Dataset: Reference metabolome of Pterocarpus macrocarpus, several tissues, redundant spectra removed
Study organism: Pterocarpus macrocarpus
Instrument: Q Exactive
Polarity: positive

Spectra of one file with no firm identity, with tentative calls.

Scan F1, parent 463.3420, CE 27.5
55.0551:97 [C4H7+]  57.0708:153 [C4H9+]  69.0707:167 [C5H9+]  71.0864:133 [C5H11+]  79.0550:51 [C6H7+]  81.0706:60 [C6H9+]
83.0862:105 [C6H11+]  85.1018:69 [C6H13+]  97.1017:94 [C7H13+]  107.0496:83 [C7H7O+]  109.0289:79 [C6H5O2+]  125.0236:175 [C6H5O3+]
135.0441:147 [C8H7O2+]  151.0392:172 [C8H7O3+]  153.0546:53 [C8H9O3+]  161.0236:106 [C9H5O3+]  179.0340:149 [C9H7O4+]  185.0446:62 [C8H9O5+]
197.0446:999 [C9H9O5+]  211.0606:62 [C10H11O5+]  253.1067:59  463.3397:221 [C28H47O5+ (precursor)]
What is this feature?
Ion formula probably C28H47O5+. Estimated probability 0.85.
Possible structures for C28H46O5 [M+H]+ (probability): COC1=C(OC)C(=O)C(CC=C(C)CCCC(C)CCCC(C)CCCC(C)C)=C(O)C1=O (0.10) | other (0.90)

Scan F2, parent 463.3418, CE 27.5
55.0551:176 [C4H7+]  67.0551:247 [C5H7+]  69.0707:203 [C5H9+]  79.0549:205 [C6H7+]  81.0706:258 [C6H9+]  91.0548:264 [C7H7+]
93.0705:229 [C7H9+]  95.0861:136 [C7H11+]  105.0703:225 [C8H9+]  119.0858:150 [C9H11+]  131.0857:172 [C10H11+]  145.1012:116 [C11H13+]
181.0497:142 [C9H9O4+]  195.0654:344 [C10H11O4+]  209.0808:181 [C11H13O4+]  223.0964:165 [C12H15O4+]  237.1121:150 [C13H17O4+]  353.2480:124
371.2578:127  389.2679:123  445.2846:137  463.3449:999 [C28H47O5+ (precursor)]
What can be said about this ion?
Ion formula probably C28H47O5+. Estimated probability 0.78.

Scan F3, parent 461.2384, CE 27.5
67.0551:237 [C5H7+]  69.0343:196 [C4H5O+]  69.0707:127 [C5H9+]  71.0500:537 [C4H7O+]  81.0342:229 [C5H5O+]  81.0706:126 [C6H9+]
83.0862:193 [C6H11+]  85.0291:452 [C4H5O2+]  87.0085:186 [C3H3O3+]  95.0861:89 [C7H11+]  97.0291:143 [C5H5O2+]  99.0449:81 [C5H7O2+]
105.0187:124 [C3H5O4+]  109.0290:174 [C6H5O2+]  109.1016:999 [C8H13+]  127.0393:310 [C6H7O3+]  127.1120:752 [C8H15O+]  145.0498:132 [C6H9O4+]
159.0292:107 [C6H7O5+]  177.1641:175 [C13H21+]  195.1747:417 [C13H23O+]  213.1851:787 [C13H25O2+]
Best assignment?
Likely formula C22H36O10 ([M+H]+, ion C22H37O10+). Estimated probability 0.89.

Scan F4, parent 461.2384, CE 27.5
55.0551:277 [C4H7+]  69.0343:618 [C4H5O+]  69.0707:499 [C5H9+]  81.0342:585 [C5H5O+]  81.0706:308 [C6H9+]  85.0291:999 [C4H5O2+]
87.0083:358 [C3H3O3+]  95.0861:433 [C7H11+]  97.0289:325 [C5H5O2+]  99.0446:198 [C5H7O2+]  99.0809:354 [C6H11O+]  105.0187:280 [C3H5O4+]
107.0859:217 [C8H11+]  109.0288:636 [C6H5O2+]  121.1015:302 [C9H13+]  127.0392:953 [C6H7O3+]  145.0497:283 [C6H9O4+]  159.0289:292 [C6H7O5+]
177.1639:737 [C13H21+]  195.1745:886 [C13H23O+]  213.1850:587 [C13H25O2+]  231.0498:194 [C9H11O7+]
Best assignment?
Likely formula C22H36O10 ([M+H]+, ion C22H37O10+). Estimated probability 0.86.

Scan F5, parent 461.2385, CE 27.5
55.0551:273 [C4H7+]  69.0343:693 [C4H5O+]  69.0707:643 [C5H9+]  81.0342:568 [C5H5O+]  81.0707:375 [C6H9+]  85.0291:999 [C4H5O2+]
87.0083:380 [C3H3O3+]  95.0861:479 [C7H11+]  97.0290:379 [C5H5O2+]  99.0447:251 [C5H7O2+]  99.0810:372 [C6H11O+]  105.0187:295 [C3H5O4+]
107.0861:291 [C8H11+]  109.0289:660 [C6H5O2+]  121.1015:370 [C9H13+]  127.0393:959 [C6H7O3+]  145.0497:323 [C6H9O4+]  159.0289:304 [C6H7O5+]
177.1640:808 [C13H21+]  195.1746:866 [C13H23O+]  213.1852:592 [C13H25O2+]  299.0556:352
Annotation?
Likely formula C22H36O10 ([M+H]+, ion C22H37O10+). Estimated probability 0.86.

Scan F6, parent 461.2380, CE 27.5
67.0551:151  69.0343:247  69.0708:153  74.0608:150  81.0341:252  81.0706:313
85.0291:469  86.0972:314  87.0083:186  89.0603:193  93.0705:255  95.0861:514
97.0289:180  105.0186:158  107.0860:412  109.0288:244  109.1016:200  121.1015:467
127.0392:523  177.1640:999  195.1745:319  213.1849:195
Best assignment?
Fragments with one fitting formula: 127.0392 C6H7O3+, 121.1015 C9H13+, 109.1016 C8H13+, 109.0288 C6H5O2+, 107.0860 C8H11+, 105.0186 C3H5O4+, 97.0289 C5H5O2+, 95.0861 C7H11+, 93.0705 C7H9+, 89.0603 C4H9O2+, 87.0083 C3H3O3+, 81.0706 C6H9+, 81.0341 C5H5O+.

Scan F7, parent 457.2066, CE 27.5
67.0551:45 [C5H7+]  69.0344:96 [C4H5O+]  71.0499:59 [C4H7O+]  81.0343:96 [C5H5O+]  81.0707:41 [C6H9+]  85.0291:155 [C4H5O2+]
86.0971:65  87.0084:68 [C3H3O3+]  95.0498:999 [C6H7O+]  97.0290:87 [C5H5O2+]  99.0446:269 [C5H7O2+]  105.0187:41 [C3H5O4+]
109.0290:88 [C6H5O2+]  109.1016:95 [C8H13+]  127.0392:142 [C6H7O3+]  133.1013:53 [C10H13+]  153.0912:306 [C9H13O2+]  159.0295:55 [C6H7O5+]
191.1431:54 [C13H19O+]  209.1538:610 [C13H21O2+]  315.1338:51  316.1370:103
Annotation?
Likely formula C22H32O10 ([M+H]+, ion C22H33O10+). Estimated probability 0.83.
Possible structures for C22H32O10 [M+H]+ (probability): CC1=CC(=O)CC(C)(C)C1C=CC(C)OC1OC(COC(=O)CC(=O)O)C(O)C(O)C1O (in silico) (0.11) | other (0.89)

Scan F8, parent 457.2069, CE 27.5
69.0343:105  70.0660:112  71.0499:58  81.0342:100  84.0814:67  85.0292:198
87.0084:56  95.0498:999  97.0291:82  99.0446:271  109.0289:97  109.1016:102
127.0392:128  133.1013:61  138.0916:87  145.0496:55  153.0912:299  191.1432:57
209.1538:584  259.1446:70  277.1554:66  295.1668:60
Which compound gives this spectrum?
Fragments with one fitting formula: 145.0496 C6H9O4+, 138.0916 C8H12NO+, 133.1013 C10H13+, 127.0392 C6H7O3+, 109.1016 C8H13+, 109.0289 C6H5O2+, 99.0446 C5H7O2+, 97.0291 C5H5O2+, 95.0498 C6H7O+, 87.0084 C3H3O3+, 84.0814 C5H10N+.

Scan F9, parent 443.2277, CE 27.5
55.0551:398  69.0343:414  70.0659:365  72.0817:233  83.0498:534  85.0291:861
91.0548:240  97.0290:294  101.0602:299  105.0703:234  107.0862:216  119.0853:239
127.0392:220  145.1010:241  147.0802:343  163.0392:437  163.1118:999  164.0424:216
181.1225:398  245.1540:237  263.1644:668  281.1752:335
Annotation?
Precursor loses C6H10O5 to 281.1752, C6H12O6 to 263.1644. Fragments with one fitting formula: 163.1118 C11H15O+, 127.0392 C6H7O3+, 107.0862 C8H11+, 105.0703 C8H9+, 101.0602 C5H9O2+, 97.0290 C5H5O2+, 91.0548 C7H7+, 85.0291 C4H5O2+, 83.0498 C5H7O+.

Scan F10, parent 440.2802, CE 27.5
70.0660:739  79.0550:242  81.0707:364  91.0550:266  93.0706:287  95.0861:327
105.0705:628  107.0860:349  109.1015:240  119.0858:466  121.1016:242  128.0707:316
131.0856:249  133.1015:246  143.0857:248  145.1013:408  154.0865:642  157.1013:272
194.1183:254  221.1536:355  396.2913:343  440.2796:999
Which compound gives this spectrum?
Precursor loses CO2 to 396.2913. Fragments with one fitting formula: 157.1013 C12H13+, 154.0865 C8H12NO2+, 145.1013 C11H13+, 143.0857 C11H11+, 133.1015 C10H13+, 131.0856 C10H11+, 128.0707 C6H10NO2+, 121.1016 C9H13+, 119.0858 C9H11+, 109.1015 C8H13+, 107.0860 C8H11+, 105.0705 C8H9+, 95.0861 C7H11+, 93.0706 C7H9+.

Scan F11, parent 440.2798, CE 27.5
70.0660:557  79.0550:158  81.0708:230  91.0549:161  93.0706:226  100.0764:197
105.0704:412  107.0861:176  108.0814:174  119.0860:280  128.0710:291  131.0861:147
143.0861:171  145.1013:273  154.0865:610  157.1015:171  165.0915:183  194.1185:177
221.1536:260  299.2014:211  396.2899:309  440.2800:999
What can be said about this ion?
Precursor loses CO2 to 396.2899. Fragments with one fitting formula: 165.0915 C10H13O2+, 157.1015 C12H13+, 154.0865 C8H12NO2+, 145.1013 C11H13+, 143.0861 C11H11+, 131.0861 C10H11+, 128.0710 C6H10NO2+, 119.0860 C9H11+, 108.0814 C7H10N+, 107.0861 C8H11+, 105.0704 C8H9+, 93.0706 C7H9+, 91.0549 C7H7+.

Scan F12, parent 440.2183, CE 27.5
55.0188:22  69.0707:21  70.0660:26  140.0708:27  148.0759:32  168.0659:24
199.0868:35  225.1024:32  255.1131:137 [C15H15N2O2+]  269.1284:39  297.1235:54 [C17H17N2O3+]  315.1339:999 [C17H19N2O4+]
Annotation?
Ion formula probably C24H30N3O5+. Estimated probability 0.69.

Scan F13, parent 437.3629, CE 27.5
53.0395:80 [C4H5+]  55.0188:102 [C3H3O+]  55.0551:179 [C4H7+]  57.0708:115 [C4H9+]  67.0551:138 [C5H7+]  69.0344:99 [C4H5O+]
69.0708:52 [C5H9+]  71.0864:67 [C5H11+]  79.0550:82 [C6H7+]  81.0342:224 [C5H5O+]  81.0706:58 [C6H9+]  95.0497:95 [C6H7O+]
99.0082:257 [C4H3O3+]  107.0495:68 [C7H7O+]  109.0289:426 [C6H5O2+]  117.0187:106 [C4H5O4+]  123.0442:74 [C7H7O2+]  127.0393:861 [C6H7O3+]
141.0547:405 [C7H9O3+]  153.0548:212 [C8H9O3+]  171.0654:367 [C8H11O4+]  437.3630:999 [C27H49O4+ (precursor)]
Best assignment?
Ion formula probably C27H49O4+. Estimated probability 0.86.
Possible structures for C27H48O4 [M+H]+ (probability): CCCC(CCCCCCCCCCCCC(C)C)OC(=O)C1CC=CCC1C(=O)O (0.07) | CCC(CCCCCCCCCCCCCC(C)C)OC(=O)C1CC=CCC1C(=O)O (0.07) | CCCCCCCCCCCCCCC(CC(C)C)OC(=O)C1CC=CCC1C(=O)O (0.06) | CC(C)CCCCCCCCCCCCC(OC(=O)C1CC=CCC1C(=O)O)C(C)C (0.05) | 6-nonadecan-3-yloxycarbonylcyclohex-3-ene-1-carboxylic acid, CCCCCCCCCCCCCCCCC(CC)OC(=O)C1CC=CCC1C(=O)O (0.04) | other (0.71)

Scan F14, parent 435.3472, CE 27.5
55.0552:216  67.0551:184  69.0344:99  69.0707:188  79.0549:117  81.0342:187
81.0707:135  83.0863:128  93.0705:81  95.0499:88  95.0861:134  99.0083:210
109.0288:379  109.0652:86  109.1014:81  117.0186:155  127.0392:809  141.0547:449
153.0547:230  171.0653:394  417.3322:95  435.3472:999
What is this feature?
Fragments with one fitting formula: 153.0547 C8H9O3+, 141.0547 C7H9O3+, 127.0392 C6H7O3+, 117.0186 C4H5O4+, 109.1014 C8H13+, 109.0652 C7H9O+, 109.0288 C6H5O2+, 99.0083 C4H3O3+, 95.0861 C7H11+, 93.0705 C7H9+, 79.0549 C6H7+.

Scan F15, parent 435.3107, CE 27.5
55.0551:354 [C4H7+]  57.0708:310 [C4H9+]  67.0551:646 [C5H7+]  69.0708:427 [C5H9+]  79.0549:464 [C6H7+]  81.0706:779 [C6H9+]
91.0548:683 [C7H7+]  93.0704:553 [C7H9+]  95.0862:581 [C7H11+]  105.0704:793 [C8H9+]  107.0862:302 [C8H11+]  117.0705:358 [C9H9+]
119.0860:599 [C9H11+]  121.1016:268 [C9H13+]  131.0856:663 [C10H11+]  133.1014:323 [C10H13+]  145.1012:412 [C11H13+]  159.1163:306 [C12H15+]
353.2477:475 [C24H33O2+ (C2H10O3 lost)]  371.2596:282 [C24H35O3+ (C2H8O2 lost)]  403.2843:999 [C25H39O4+ (CH4O lost)]  417.3395:460
Which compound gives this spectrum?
Ion formula probably C26H43O5+. Estimated probability 0.78.

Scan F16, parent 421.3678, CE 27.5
55.0551:329 [C4H7+]  57.0708:277 [C4H9+]  67.0551:103 [C5H7+]  69.0708:365 [C5H9+]  71.0864:145 [C5H11+]  81.0707:197 [C6H9+]
83.0499:447 [C5H7O+]  83.0863:196 [C6H11+]  93.0706:114 [C7H9+]  95.0861:240 [C7H11+]  97.1017:122 [C7H13+]  107.0861:100 [C8H11+]
109.1017:133 [C8H13+]  133.1015:96 [C10H13+]  137.0600:253 [C8H9O2+]  139.0754:96 [C8H11O2+]  161.0963:153 [C11H13O+]  189.1275:111 [C13H17O+]
375.3620:214  385.3468:128 [C27H45O+ (2 H2O lost)]  403.3573:506 [C27H47O2+ (H2O lost)]  421.3687:999 [C27H49O3+ (precursor)]
Annotation?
Likely formula C27H48O3 ([M+H]+, ion C27H49O3+). Estimated probability 0.71.

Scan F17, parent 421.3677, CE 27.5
55.0551:389 [C4H7+]  57.0708:328 [C4H9+]  67.0551:165 [C5H7+]  69.0707:461 [C5H9+]  71.0863:204 [C5H11+]  81.0706:261 [C6H9+]
83.0499:521 [C5H7O+]  83.0862:229 [C6H11+]  93.0704:198 [C7H9+]  95.0862:364 [C7H11+]  97.1018:141 [C7H13+]  105.0702:117 [C8H9+]
107.0858:143 [C8H11+]  109.1017:138 [C8H13+]  119.0860:131 [C9H11+]  123.0810:116 [C8H11O+]  137.0599:257 [C8H9O2+]  161.0962:193 [C11H13O+]
375.3620:257  385.3460:136  403.3574:487 [C27H47O2+ (H2O lost)]  421.3682:999 [C27H49O3+ (precursor)]
Which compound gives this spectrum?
Likely formula C27H48O3 ([M+H]+, ion C27H49O3+). Estimated probability 0.71.

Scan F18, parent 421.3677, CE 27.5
55.0552:240 [C4H7+]  57.0709:217 [C4H9+]  69.0707:393 [C5H9+]  71.0864:168 [C5H11+]  81.0706:197 [C6H9+]  83.0498:333 [C5H7O+]
83.0862:228 [C6H11+]  93.0705:96 [C7H9+]  95.0862:239 [C7H11+]  97.1018:136 [C7H13+]  107.0861:117 [C8H11+]  109.1017:153 [C8H13+]
123.0810:103 [C8H11O+]  137.0597:219 [C8H9O2+]  139.0756:180 [C8H11O2+]  161.0963:200 [C11H13O+]  175.1117:137 [C12H15O+]  189.1270:99 [C13H17O+]
375.3620:277  385.3458:143  403.3575:895 [C27H47O2+ (H2O lost)]  421.3681:999 [C27H49O3+ (precursor)]
Annotation?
Likely formula C27H48O3 ([M+H]+, ion C27H49O3+). Estimated probability 0.71.

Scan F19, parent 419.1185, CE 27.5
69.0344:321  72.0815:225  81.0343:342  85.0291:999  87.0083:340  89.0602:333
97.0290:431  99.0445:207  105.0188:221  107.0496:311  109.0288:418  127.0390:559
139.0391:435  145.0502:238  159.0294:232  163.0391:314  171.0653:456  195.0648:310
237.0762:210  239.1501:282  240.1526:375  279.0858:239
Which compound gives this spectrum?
Fragments with one fitting formula: 159.0294 C6H7O5+, 145.0502 C6H9O4+, 139.0391 C7H7O3+, 127.0390 C6H7O3+, 109.0288 C6H5O2+, 107.0496 C7H7O+, 105.0188 C3H5O4+, 99.0445 C5H7O2+, 97.0290 C5H5O2+, 89.0602 C4H9O2+, 87.0083 C3H3O3+, 85.0291 C4H5O2+.

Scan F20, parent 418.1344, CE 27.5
69.0343:115 [C4H5O+]  72.0816:66 [C4H10N+]  81.0342:68 [C5H5O+]  84.0816:85 [C5H10N+]  85.0290:103 [C4H5O2+]  86.0972:52 [C5H12N+]
97.0289:96 [C5H5O2+]  106.0657:308 [C7H8N+]  108.0812:999 [C7H10N+]  123.0683:60  124.0760:299 [C7H10NO+]  127.0394:71 [C6H7O3+]
134.0602:172 [C8H8NO+]  136.0759:184 [C8H10NO+]  147.0442:171 [C9H7O2+]  152.0708:819 [C8H10NO2+]  170.0814:240 [C8H12NO3+]  332.1340:61 [C14H22NO8+ (C3H2O3 lost)]
356.1339:112  374.1442:137  400.1244:131 [C17H22NO10+ (H2O lost)]  418.1339:481 [C17H24NO11+ (precursor)]
Annotation?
[M+H]+ of C17H23NO11; probably Cc1ncc(COC2OC(COC(=O)CC(=O)O)C(O)C(O)C2O)c(CO)c1O or a near isomer. Class: Pyridines and derivatives. Estimated probability 0.72.
Possible structures for C17H23NO11 [M+H]+ (probability): Cc1ncc(COC2OC(COC(=O)CC(=O)O)C(O)C(O)C2O)c(CO)c1O (0.72) | other (0.28)

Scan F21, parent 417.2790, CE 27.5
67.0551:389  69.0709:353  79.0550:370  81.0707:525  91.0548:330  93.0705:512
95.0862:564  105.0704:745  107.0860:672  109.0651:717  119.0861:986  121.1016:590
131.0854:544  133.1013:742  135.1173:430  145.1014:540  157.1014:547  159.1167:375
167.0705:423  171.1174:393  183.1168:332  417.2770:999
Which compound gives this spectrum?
Formula candidates: C29H37O2+, score 0.92. Under C29H37O2+: fragment formulas: 183.1168 C14H15+, 171.1174 C13H15+, 159.1167 C12H15+, 157.1014 C12H13+, 145.1014 C11H13+, 135.1173 C10H15+, 133.1013 C10H13+, 131.0854 C10H11+, 121.1016 C9H13+, 119.0861 C9H11+, 109.0651 C7H9O+, 107.0860 C8H11+, 105.0704 C8H9+, 95.0862 C7H11+, 93.0705 C7H9+, 91.0548 C7H7+, 81.0707 C6H9+, 79.0550 C6H7+, 69.0709 C5H9+, 67.0551 C5H7+.

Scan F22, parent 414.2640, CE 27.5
67.0550:80 [C5H7+]  70.0660:537 [C4H8N+]  81.0706:107 [C6H9+]  91.0547:113 [C7H7+]  93.0705:109 [C7H9+]  100.0761:123 [C5H10NO+]
105.0704:194 [C8H9+]  107.0860:95 [C8H11+]  109.1015:84 [C8H13+]  119.0858:262 [C9H11+]  128.0707:172 [C6H10NO2+]  131.0858:112 [C10H11+]
143.0859:117 [C11H11+]  145.1013:216 [C11H13+]  157.1012:130 [C12H13+]  162.1278:82 [C11H16N+]  168.1023:310 [C9H14NO2+]  171.1169:87 [C13H15+]
221.1536:176 [C14H21O2+]  370.2750:137 [C24H36NO2+ (CO2 lost)]  396.2544:87 [C25H34NO3+ (H2O lost)]  414.2639:999 [C25H36NO4+ (precursor)]
Annotation?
Likely formula C25H35NO4 ([M+H]+, ion C25H36NO4+). Estimated probability 0.75.
